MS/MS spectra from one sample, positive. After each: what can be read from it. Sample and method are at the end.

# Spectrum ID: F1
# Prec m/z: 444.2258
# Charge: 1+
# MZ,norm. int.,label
202.084,100,C10H13NNaO2+
444.226,96,C25H31N3NaO3+ precursor
315.168,43,C16H24N2NaO3+ (C9H7N lost)
148.074,42,C7H11NNaO+
130.065,23,C9H8N+
327.168,21,C17H24N2NaO3+ (C8H7N lost)
95.086,4,C7H11+
107.086,4,
319.141,4,
203.087,3,
121.101,3,
427.284,3,
81.070,3,
201.128,3,
69.070,3,
295.802,2,
147.117,2,
190.084,2,
159.118,2,
Call: Ion formula probably C25H31N3NaO3+. Likely class: Indoles and derivatives. Retention 293 s.

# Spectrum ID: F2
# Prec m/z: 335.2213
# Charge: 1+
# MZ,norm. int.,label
299.237,100,
109.101,60,C8H13+
135.117,59,C10H15+
107.086,58,C8H11+
281.226,55,
149.133,54,C11H17+ (C9H14O4 lost)
147.117,49,C11H15+ (C9H16O4 lost)
121.102,47,C9H13+
317.248,43,
95.086,42,C7H11+
81.070,41,C6H9+
159.117,39,C12H15+ (C8H16O4 lost)
161.133,38,C12H17+ (C8H14O4 lost)
317.211,35,C20H29O3+ (H2O lost)
133.101,32,C10H13+
93.070,31,C7H9+
149.097,30,C10H13O+ (C10H18O3 lost)
173.133,28,C13H17+ (C7H14O4 lost)
105.070,27,C8H9+
145.101,26,C11H13+ (C9H18O4 lost)
255.211,25,C19H27+ (CH4O4 lost)
119.086,25,C9H11+
271.205,21,C19H27O+ (CH2O2 + H2O lost)
131.086,20,C10H11+
67.055,20,C5H7+
335.221,18,C20H31O4+ precursor
175.149,16,C13H19+ (C7H12O4 lost)
163.149,15,C12H19+ (C8H12O4 lost)
Call: Ion formula probably C20H31O4+. Retention 295 s.

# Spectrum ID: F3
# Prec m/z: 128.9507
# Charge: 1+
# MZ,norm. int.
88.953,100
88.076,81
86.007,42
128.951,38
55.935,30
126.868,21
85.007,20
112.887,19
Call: Likely iron adduct ion: FeC2H3NO2+. This scan alone may not settle the call. Retention 292 s.

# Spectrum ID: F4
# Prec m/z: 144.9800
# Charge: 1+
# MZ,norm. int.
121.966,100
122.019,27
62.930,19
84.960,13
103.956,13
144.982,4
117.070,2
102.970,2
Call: Likely inorganic or metal-containing ion. Retention 292 s.

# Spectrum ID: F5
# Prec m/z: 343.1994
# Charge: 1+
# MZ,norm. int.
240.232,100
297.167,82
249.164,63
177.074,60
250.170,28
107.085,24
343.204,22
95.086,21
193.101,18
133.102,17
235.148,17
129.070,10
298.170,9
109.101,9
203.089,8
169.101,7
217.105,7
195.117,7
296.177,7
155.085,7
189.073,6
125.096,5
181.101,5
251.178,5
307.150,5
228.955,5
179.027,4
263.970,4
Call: Ion formula probably C18H28N2NaO3+. This ion alone may not settle the call. Retention 292 s.

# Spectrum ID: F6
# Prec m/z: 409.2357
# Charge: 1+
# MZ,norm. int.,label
409.234,100,C24H34NaO4+ precursor
109.101,15,C8H13+
159.118,14,C12H15+
67.055,10,C5H7+
91.912,8,
107.086,8,C8H11+
145.102,7,C11H13+
147.117,7,C11H15+
171.117,7,C13H15+
123.117,7,C9H15+
79.055,7,C6H7+
121.101,6,C9H13+
149.185,6,
120.153,6,
Call: Ion C24H34NaO4+, likely [M+Na]+ of C24H34O4; structure open. Retention 289 s.
Structure candidates for C24H34O4 [M+Na]+, most likely first: Bufalin, CC12CCC(O)CC1CCC1C2CCC2(C)C(c3ccc(=O)oc3)CCC12O 0.33 | 1alpha,3beta-Dihydroxychola-5,16,22-trien-24-oic Acid, CC(C=CC(=O)O)C1=CCC2C3CC=C4CC(O)CC(O)C4(C)C3CCC12C 0.04 | something else 0.63

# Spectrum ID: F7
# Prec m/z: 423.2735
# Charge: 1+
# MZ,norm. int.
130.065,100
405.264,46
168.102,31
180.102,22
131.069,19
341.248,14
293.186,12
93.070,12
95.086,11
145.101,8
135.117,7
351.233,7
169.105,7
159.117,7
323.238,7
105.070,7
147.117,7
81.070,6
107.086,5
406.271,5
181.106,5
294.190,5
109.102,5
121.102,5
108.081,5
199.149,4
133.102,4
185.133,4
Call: Ion formula C24H39O6+; adduct and structure open. This scan alone may not settle the call. Much of the strong signal is not assigned to this ion. Retention 292 s.

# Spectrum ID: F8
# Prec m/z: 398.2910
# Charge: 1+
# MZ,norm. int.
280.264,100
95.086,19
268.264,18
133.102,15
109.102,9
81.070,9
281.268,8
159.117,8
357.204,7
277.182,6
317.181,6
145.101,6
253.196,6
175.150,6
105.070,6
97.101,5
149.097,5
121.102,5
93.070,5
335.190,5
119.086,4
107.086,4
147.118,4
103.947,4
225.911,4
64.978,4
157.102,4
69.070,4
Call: Low-mass fragments fit 159.117 C12H15+, 145.101 C11H13+, 133.102 C10H13+, 121.102 C9H13+, 109.102 C8H13+, 105.070 C8H9+, 97.101 C7H13+, 95.086 C7H11+, 93.070 C7H9+, 81.070 C6H9+. Tentative formulas, best first: C22H40NO5+ 0.40. Retention 295 s.

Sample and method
Source: Rattus norvegicus
Instrument: Q Exactive
Study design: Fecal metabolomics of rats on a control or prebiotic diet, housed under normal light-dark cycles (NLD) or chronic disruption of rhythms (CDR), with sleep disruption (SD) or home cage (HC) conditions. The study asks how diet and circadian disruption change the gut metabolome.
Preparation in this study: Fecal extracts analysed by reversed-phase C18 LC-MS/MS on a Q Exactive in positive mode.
Material: feces
Treatment: prebiotic diet
Setting: normal light-dark cycle
Title: ONR Primary - Rat - fecal
Tags: ONR, Stool, metabolomics, sleep, GNPS
